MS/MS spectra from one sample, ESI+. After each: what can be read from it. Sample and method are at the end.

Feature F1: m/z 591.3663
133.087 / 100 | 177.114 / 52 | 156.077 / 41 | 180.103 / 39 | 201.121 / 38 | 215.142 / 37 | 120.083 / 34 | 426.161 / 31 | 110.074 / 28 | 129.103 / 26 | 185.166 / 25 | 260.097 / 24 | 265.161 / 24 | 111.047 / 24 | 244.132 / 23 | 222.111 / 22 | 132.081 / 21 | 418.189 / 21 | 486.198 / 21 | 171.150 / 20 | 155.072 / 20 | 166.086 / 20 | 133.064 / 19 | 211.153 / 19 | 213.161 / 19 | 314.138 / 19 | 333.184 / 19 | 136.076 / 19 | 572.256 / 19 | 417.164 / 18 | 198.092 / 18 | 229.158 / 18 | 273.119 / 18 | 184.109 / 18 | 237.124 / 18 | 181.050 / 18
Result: Low-mass fragments fit 171.150 C9H19N2O+, 136.076 C8H10NO+, 132.081 C9H10N+, 129.103 C6H13N2O+. Observed at 245 s.

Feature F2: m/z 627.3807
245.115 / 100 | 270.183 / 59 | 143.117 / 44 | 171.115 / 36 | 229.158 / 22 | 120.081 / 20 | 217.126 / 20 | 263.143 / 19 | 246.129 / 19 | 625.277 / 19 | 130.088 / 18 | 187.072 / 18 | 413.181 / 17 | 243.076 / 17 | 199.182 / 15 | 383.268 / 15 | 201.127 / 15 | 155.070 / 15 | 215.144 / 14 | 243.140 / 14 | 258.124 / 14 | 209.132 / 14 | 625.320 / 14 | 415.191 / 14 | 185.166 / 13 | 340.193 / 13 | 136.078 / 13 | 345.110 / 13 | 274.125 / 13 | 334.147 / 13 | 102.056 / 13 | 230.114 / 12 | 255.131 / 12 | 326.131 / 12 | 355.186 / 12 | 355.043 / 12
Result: Low-mass fragments fit 120.081 C8H10N+, 102.056 C4H8NO2+. Observed at 248 s.

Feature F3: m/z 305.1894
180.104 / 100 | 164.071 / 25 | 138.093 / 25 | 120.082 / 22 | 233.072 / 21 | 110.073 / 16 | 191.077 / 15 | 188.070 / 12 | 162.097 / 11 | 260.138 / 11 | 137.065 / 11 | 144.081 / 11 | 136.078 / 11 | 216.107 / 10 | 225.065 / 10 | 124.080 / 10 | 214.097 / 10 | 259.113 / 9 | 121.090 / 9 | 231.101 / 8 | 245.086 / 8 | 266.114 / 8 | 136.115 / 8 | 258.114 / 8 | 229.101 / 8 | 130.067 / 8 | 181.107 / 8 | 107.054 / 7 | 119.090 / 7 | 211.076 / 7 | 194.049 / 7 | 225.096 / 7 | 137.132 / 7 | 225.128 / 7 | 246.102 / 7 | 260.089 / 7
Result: Low-mass fragments fit 137.132 C10H17+, 120.082 C8H10N+. Observed at 248 s.

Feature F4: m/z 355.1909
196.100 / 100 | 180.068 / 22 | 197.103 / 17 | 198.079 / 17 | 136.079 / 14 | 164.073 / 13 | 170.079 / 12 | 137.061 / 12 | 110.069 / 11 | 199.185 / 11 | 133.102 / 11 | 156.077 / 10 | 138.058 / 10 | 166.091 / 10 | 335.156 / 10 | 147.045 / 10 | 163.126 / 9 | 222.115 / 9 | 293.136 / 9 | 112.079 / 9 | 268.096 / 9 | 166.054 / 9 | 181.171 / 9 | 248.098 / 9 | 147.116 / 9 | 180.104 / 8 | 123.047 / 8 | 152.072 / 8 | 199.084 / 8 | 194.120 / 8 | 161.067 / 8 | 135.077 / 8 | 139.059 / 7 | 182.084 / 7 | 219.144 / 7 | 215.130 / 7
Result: Low-mass fragments fit 147.116 C11H15+, 133.102 C10H13+. Observed at 249 s.

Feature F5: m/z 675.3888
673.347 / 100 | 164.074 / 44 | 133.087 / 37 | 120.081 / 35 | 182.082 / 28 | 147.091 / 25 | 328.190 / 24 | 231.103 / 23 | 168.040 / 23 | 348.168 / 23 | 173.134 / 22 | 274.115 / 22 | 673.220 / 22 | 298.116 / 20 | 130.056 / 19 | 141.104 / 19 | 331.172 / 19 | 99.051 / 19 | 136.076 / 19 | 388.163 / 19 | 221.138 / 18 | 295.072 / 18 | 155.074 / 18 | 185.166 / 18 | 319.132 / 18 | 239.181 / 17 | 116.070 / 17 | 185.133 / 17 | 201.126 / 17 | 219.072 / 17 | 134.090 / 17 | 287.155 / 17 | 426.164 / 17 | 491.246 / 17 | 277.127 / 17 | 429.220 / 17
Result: Low-mass fragments fit 147.091 C9H11N2+, 120.081 C8H10N+, 116.070 C5H10NO2+. Observed at 251 s.

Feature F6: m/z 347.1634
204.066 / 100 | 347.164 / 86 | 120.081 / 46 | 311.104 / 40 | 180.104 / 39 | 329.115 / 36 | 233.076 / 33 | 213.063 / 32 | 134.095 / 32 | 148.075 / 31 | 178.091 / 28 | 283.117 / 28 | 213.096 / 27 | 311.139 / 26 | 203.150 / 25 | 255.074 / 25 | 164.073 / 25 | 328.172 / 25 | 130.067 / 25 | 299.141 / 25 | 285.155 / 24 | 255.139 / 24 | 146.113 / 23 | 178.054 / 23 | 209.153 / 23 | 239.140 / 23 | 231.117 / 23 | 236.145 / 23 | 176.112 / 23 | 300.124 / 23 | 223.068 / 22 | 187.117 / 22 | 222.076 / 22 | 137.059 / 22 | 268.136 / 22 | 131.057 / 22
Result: Low-mass fragments fit 120.081 C8H10N+. Observed at 255 s.

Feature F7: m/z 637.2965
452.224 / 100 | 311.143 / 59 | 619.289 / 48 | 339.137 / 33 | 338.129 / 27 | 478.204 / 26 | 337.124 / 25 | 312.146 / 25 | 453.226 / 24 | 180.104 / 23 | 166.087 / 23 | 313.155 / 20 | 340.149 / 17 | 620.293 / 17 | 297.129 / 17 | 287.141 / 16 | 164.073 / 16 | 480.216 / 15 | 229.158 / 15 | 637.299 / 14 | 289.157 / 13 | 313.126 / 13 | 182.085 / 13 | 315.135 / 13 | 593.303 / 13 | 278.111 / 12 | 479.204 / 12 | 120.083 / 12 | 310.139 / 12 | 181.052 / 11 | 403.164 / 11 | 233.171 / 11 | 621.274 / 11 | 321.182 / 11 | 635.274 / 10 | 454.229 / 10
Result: Precursor loses H2O to 619.289, CO2 to 593.303. Observed at 256 s.

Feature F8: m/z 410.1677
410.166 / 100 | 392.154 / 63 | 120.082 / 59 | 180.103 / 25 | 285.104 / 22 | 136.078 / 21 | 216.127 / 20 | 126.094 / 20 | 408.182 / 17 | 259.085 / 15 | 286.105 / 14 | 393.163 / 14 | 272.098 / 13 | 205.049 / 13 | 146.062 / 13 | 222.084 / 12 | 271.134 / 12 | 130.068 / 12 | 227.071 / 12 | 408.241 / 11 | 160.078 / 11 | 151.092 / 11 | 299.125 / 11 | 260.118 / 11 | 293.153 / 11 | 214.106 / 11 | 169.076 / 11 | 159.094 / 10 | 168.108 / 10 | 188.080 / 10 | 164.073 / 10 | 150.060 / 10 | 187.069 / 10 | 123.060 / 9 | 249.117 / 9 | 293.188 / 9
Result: Unknown. Observed at 265 s.

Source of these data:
The study covers: Homo sapiens, Rattus norvegicus
MS platform: maXis
Preparation in this study: Stool extracts, C18 reversed-phase UHPLC, Bruker maXis Impact QTOF, positive polarity LC-MS/MS.
Method: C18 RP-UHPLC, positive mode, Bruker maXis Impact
Material: stool
Study: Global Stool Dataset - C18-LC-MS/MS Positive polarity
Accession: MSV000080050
